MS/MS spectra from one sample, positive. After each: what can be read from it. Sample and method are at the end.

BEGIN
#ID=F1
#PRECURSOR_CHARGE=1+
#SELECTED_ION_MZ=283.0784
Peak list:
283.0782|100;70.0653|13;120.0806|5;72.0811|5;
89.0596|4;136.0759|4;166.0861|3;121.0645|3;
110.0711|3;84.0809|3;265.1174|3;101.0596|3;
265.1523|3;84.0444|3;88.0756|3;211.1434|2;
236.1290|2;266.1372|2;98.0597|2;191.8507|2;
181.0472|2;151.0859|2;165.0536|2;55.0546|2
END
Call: Low-mass fragments fit 136.0759 C8H10NO+, 121.0645 C8H9O+, 120.0806 C8H10N+, 110.0711 C5H8N3+, 101.0596 C5H9O2+, 89.0596 C4H9O2+, 88.0756 C4H10NO+, 84.0444 C4H6NO+, 72.0811 C4H10N+, 70.0653 C4H8N+, 55.0546 C4H7+. Often a marker: 136.0759 (tyrosine immonium), 120.0806 (phenylalanine immonium), 110.0711 (histidine immonium); isomers are possible. Ranked ion formulas (unconfirmed): C9H11N6O5+ (score 0.24, explains 69%). Elutes at 0.6 min.

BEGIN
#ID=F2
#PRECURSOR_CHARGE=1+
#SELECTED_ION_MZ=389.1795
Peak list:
389.1796|100 "precursor";292.1264|47 "C12H19N3NaO4+";195.0741|31 "C7H12N2NaO3+";70.0654|13 "C4H8N+";
138.0527|6 "C5H9NNaO2+";177.0632|2;293.1302|2;274.1166|2;
84.0807|2;235.1051|2;86.0963|1;84.0444|1;
345.1886|1;361.1856|1;127.0864|1;196.0775|1;
373.2545|1;98.0212|1;246.1191|1
END
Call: [M+Na]+ of C17H26N4O5; a weak lead is NCC(=O)N1CCCC1C(=O)N1CCCC1C(=O)N1CCCC1C(=O)O or something close to it. Class: Polypeptides. Elutes at 0.7 min.
Ranked candidates for C17H26N4O5 [M+Na]+: 0.53 NCC(=O)N1CCCC1C(=O)N1CCCC1C(=O)N1CCCC1C(=O)O; 0.47 other

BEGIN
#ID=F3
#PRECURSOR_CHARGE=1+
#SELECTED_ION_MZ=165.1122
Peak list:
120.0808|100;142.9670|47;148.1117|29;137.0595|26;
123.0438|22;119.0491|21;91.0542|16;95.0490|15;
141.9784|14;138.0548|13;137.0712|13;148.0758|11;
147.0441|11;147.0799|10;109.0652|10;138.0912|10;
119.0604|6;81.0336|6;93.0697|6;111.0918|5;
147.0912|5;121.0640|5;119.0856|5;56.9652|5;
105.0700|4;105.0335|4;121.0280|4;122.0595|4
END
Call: Low-mass fragments fit 120.0808 C8H10N+, 119.0604 C7H7N2+, 111.0918 C6H11N2+. Often a marker: 120.0808 (phenylalanine immonium); isomers are possible. Elutes at 0.7 min.

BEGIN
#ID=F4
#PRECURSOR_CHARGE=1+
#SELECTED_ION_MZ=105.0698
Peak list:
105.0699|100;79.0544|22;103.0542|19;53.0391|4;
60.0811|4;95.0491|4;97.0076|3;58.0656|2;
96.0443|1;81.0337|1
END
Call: The ion is C8H9+. Elutes at 0.7 min.

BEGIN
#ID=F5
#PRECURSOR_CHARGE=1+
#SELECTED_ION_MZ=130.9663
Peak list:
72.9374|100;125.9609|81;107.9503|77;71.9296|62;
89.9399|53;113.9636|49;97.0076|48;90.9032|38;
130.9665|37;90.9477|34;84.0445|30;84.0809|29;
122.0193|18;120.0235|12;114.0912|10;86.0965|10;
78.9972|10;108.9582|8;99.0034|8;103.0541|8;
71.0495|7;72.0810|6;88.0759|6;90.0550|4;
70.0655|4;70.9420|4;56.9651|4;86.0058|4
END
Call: Likely iron adduct ion: FeC2H5NO2+. Elutes at 0.7 min.

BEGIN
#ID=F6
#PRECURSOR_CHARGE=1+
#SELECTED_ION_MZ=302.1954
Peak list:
102.0913|100 "C5H12NO+";302.1956|49 "precursor";123.1167|27 "C9H15+";81.0701|7 "C6H9+";
62.0604|7 "C2H8NO+";128.1068|4;84.0808|3;103.0946|2;
95.0854|2;184.1697|1;70.0654|1;124.1202|1;
67.0545|1;86.0962|1;60.0448|1
END
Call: Tentatively CC1(C)CC(OC(=O)CCC(=O)O)CC(C)(C)N1CCO (C15H27NO5, [M+H]+). Elutes at 0.7 min.
Ranked candidates for C15H27NO5 [M+H]+: 0.66 CC1(C)CC(OC(=O)CCC(=O)O)CC(C)(C)N1CCO; 0.05 CC1(C)CC(O)CC(C)(C)N1CCOC(=O)CCC(=O)O; 0.04 CCON1C(C)(C)CC(OC(=O)CCC(=O)O)CC1(C)C; 0.03 CC(O)N1C(C)(C)CC(OC(=O)CCC(=O)O)CC1(C)C; 0.22 other

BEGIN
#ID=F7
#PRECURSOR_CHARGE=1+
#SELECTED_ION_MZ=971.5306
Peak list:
155.0815|100 "C7H11N2O2+";70.0654|73 "C4H8N+";127.0865|69 "C6H11N2O+";126.0553|27 "C6H8NO2+";
252.1330|25 "C10H16N6O2+•";98.0600|22 "C5H8NO+";129.1021|20 "C6H13N2O+";195.1138|16 "C10H15N2O2+";
380.2293|13;349.1895|13;283.1765|12 "C13H23N4O3+";244.1295|7 "C10H18N3O4+";
186.1230|6 "C8H16N3O2+";147.0762|5 "C5H11N2O3+";167.1173|5 "C9H15N2O+";224.1414|4;
185.1694|4;274.8886|4;280.8708|3;64.0462|3
END
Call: Tentative composition C45H71N12O12+. Elutes at 0.7 min.
Ranked candidates for C45H70N12O12 [M+H]+: 0.11 NCCCCC(NC(=O)CNC(=O)C1CCCN1C(=O)C1CCCN1C(=O)C1CCCN1C(=O)C1CCCN1C(=O)C1CCCN1C(=O)CN)C(=O)N1CCCC1C(=O)NC(CCC(N)=O)C(=O)O (in silico); 0.89 other

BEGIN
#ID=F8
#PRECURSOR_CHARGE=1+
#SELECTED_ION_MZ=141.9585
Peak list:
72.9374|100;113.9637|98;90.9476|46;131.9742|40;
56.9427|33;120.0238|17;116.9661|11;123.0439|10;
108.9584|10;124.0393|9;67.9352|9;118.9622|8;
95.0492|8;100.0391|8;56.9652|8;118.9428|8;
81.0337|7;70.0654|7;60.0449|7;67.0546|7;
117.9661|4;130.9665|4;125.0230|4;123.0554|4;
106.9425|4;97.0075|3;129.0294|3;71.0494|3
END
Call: Likely inorganic or metal-containing ion. Elutes at 0.8 min.

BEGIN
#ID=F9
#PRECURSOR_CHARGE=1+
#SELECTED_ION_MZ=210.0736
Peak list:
70.0654|100 "C4H8N+";210.0741|77 "precursor";193.0975|25;155.0812|22;
127.0865|15;186.9647|14;192.1018|12;110.0598|5 "C6H8NO+";
121.0650|5 "C8H9O+";192.0658|5;191.0688|5;186.9913|4;
165.0544|4;151.0384|4;149.0597|4;71.0687|3;
84.9597|3;187.9163|3;56.9654|3;95.0127|3;
167.0705|3;164.0701|3;135.0805|3;109.0758|3;
195.1125|3;101.0600|3;86.0965|3;122.0598|3
END
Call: C8H13NNaO4+; most likely C8H13NO4 as [M+Na]+. No structure assigned. This ion alone may not settle the call. Elutes at 0.8 min.

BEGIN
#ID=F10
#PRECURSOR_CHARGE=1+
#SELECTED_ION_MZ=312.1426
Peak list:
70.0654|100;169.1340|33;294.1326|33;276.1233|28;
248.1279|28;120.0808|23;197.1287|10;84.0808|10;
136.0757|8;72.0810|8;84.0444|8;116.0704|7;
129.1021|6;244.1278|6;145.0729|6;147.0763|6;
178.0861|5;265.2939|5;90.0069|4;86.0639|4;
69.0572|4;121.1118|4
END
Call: Losses from the precursor: H2O to 294.1326, CH2O2 + H2O to 248.1279. Low-mass fragments fit 169.1340 C9H17N2O+, 147.0763 C5H11N2O3+, 136.0757 C8H10NO+, 129.1021 C6H13N2O+, 120.0808 C8H10N+, 116.0704 C5H10NO2+, 84.0808 C5H10N+, 84.0444 C4H6NO+, 72.0810 C4H10N+, 70.0654 C4H8N+. Often a marker: 120.0808 (phenylalanine immonium), 70.0654 (proline immonium); isomers are possible. Elutes at 0.8 min.

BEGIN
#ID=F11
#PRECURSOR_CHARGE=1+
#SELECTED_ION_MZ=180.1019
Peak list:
180.1015|100 "precursor";80.0497|67 "C5H6N+";101.0596|38 "C5H9O2+";148.0390|28;
55.0547|20 "C4H7+";174.9853|17;83.0493|14 "C5H7O+";150.0913|13 "C9H12NO+";
94.0653|11 "C6H8N+";120.0807|10 "C8H10N+";134.0600|10 "C8H8NO+";134.0964|6 "C9H12N+";
151.0751|4 "C9H11O2+";135.0441|4 "C8H7O2+";153.0551|4;135.0807|4 "C9H11O+";
152.0704|4 "C8H10NO2+";105.0700|4 "C8H9+";121.0642|4 "C8H9O+";162.0915|4 "C10H12NO+";
133.0644|4 "C9H9O+";133.0754|4;79.0544|4 "C6H7+";156.9750|4;
138.0912|4 "C8H12NO+";163.0754|3 "C10H11O2+";149.0421|3;162.0543|3
END
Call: C10H14NO2+; most likely C10H14NO2 as [M]+. No structure assigned. Elutes at 0.8 min.
Ranked candidates for C10H14NO2 [M]+: 0.39 carboxybutylpyridinium, O=C(O)CCCC[n+]1ccccc1; 0.61 other

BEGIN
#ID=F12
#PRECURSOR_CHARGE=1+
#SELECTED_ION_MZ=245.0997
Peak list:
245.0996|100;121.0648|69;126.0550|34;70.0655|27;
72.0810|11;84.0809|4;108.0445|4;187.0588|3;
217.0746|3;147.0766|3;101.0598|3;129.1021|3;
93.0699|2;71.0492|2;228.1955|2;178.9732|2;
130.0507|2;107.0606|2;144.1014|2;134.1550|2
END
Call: Low-mass fragments fit 126.0550 C6H8NO2+, 121.0648 C8H9O+, 108.0445 C6H6NO+, 84.0809 C5H10N+, 72.0810 C4H10N+, 70.0655 C4H8N+. Often a marker: 70.0655 (proline immonium); isomers are possible. Elutes at 0.8 min.

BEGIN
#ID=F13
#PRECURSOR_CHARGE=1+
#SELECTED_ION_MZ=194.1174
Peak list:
194.1175|100 "precursor";135.0441|55 "C8H7O2+";58.0656|17 "C3H8N+";70.0655|13 "C4H8N+";
188.9248|12;176.0701|6;149.0596|5 "C9H9O2+";125.0232|4;
170.9132|4;98.0600|4 "C5H8NO+";107.0489|3 "C7H7O+";153.0560|3;
148.0757|2;121.0642|2;89.0595|2;177.0541|2;
138.0662|2;175.0863|2;177.1016|2;176.1075|2;
150.0547|1;80.0494|1;136.0475|1;123.0442|1;
177.0774|1;147.0921|1;68.9975|1;144.9727|1
END
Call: [M]+ of C11H16NO2; a weak lead is (4-carboxyphenyl)methyl-trimethylazanium, C[N+](C)(C)Cc1ccc(C(=O)O)cc1 or something close to it. Elutes at 0.8 min.
Ranked candidates for C11H16NO2 [M]+: 0.37 (4-carboxyphenyl)methyl-trimethylazanium, C[N+](C)(C)Cc1ccc(C(=O)O)cc1; 0.03 (3-carboxyphenyl)methyl-trimethylazanium, C[N+](C)(C)Cc1cccc(C(=O)O)c1; 0.60 other

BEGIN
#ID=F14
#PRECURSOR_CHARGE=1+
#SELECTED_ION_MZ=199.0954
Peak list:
199.0954|100 "precursor";74.0967|36;181.0492|24;137.0601|22 "C8H9O2+";
111.0441|18 "C6H7O2+";139.0392|17 "C7H7O3+";153.0546|13 "C8H9O3+";100.0756|12;
97.0284|10 "C5H5O2+";95.0490|10 "C6H7O+";181.0856|8 "C10H13O3+";109.0647|5 "C7H9O+";
125.0598|4 "C7H9O2+";124.0756|4;97.0644|4 "C6H9O+";93.0698|3 "C7H9+";
99.0440|3 "C5H7O2+";176.9809|3;135.0802|3 "C9H11O+";85.0285|3 "C4H5O2+";
69.0335|3 "C4H5O+";123.0437|3 "C7H7O2+";70.0655|2;138.0912|2;
139.0751|2 "C8H11O2+";182.1166|2;56.9652|2;140.0711|2
END
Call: Tentative composition C10H15O4+. Elutes at 0.8 min.

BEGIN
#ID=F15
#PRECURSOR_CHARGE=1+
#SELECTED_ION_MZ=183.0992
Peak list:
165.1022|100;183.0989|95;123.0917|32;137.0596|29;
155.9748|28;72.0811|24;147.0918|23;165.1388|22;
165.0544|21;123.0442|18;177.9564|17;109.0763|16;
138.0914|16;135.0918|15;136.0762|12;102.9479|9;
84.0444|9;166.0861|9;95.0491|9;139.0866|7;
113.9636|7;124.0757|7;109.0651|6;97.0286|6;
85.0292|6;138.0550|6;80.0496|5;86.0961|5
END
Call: Likely inorganic or metal-containing ion. This scan alone may not settle the call. Elutes at 0.8 min.

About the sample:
Sample origin: Homo sapiens
Acquired on: Q Exactive
Study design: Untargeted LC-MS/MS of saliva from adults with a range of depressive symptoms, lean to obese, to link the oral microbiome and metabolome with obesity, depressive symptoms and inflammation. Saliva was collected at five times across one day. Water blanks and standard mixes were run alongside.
Material: saliva
Extract: 80% methanol
Time: waking
Dataset: SEED - Saliva Dataset
